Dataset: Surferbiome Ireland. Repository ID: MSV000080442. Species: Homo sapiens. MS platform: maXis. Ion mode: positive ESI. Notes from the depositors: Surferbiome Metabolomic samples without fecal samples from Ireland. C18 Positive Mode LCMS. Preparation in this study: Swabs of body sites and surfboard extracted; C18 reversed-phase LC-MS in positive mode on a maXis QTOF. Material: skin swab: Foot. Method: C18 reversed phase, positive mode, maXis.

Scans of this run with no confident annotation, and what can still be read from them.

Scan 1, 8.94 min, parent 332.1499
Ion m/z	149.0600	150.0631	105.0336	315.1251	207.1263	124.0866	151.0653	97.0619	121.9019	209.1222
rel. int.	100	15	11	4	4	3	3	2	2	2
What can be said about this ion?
Best ion formula, uncertain: C18H22NO5+. This ion alone may not settle the call. Confidence 0.69.
Peak formulas, by exact mass: 105.0336 C7H5O+ | 149.0600 C9H9O2+ (C9H13NO3 lost)

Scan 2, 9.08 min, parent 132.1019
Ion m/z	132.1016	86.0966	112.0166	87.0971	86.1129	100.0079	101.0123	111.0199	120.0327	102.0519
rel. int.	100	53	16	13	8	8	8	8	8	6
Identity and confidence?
C6H14NO2+; most likely C6H13NO2 as [M+H]+. No structure assigned.

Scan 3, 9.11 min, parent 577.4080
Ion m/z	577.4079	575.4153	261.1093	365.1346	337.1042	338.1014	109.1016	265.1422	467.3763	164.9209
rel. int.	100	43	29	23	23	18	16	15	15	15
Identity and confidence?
Small ions: 109.1016 C8H13+.

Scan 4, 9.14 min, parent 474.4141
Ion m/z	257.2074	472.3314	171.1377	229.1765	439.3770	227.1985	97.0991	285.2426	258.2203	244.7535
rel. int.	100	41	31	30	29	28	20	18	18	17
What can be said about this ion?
Best ion formula, uncertain: C27H56NO5+. This scan alone may not settle the call. Much of the strong signal is not assigned to this ion.

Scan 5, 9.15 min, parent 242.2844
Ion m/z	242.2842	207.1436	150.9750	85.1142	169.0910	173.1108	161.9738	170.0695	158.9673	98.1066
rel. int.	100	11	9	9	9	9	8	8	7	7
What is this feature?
Best ion formula, uncertain: C16H36N+.

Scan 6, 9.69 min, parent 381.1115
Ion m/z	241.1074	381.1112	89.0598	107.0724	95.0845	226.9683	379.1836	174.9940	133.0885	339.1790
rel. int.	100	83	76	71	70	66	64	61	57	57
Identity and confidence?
Small ions: 89.0598 C4H9O2+. Commonly read as 89.0598 (polyethylene glycol unit), though other structures fit.

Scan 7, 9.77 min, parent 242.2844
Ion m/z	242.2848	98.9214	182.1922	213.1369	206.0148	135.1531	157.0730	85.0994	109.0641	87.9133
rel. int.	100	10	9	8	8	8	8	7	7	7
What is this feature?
Best ion formula, uncertain: C16H36N+.

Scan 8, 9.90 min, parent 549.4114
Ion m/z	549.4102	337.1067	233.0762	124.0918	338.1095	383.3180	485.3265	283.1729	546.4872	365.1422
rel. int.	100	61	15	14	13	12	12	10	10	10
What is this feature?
No confident match or formula.
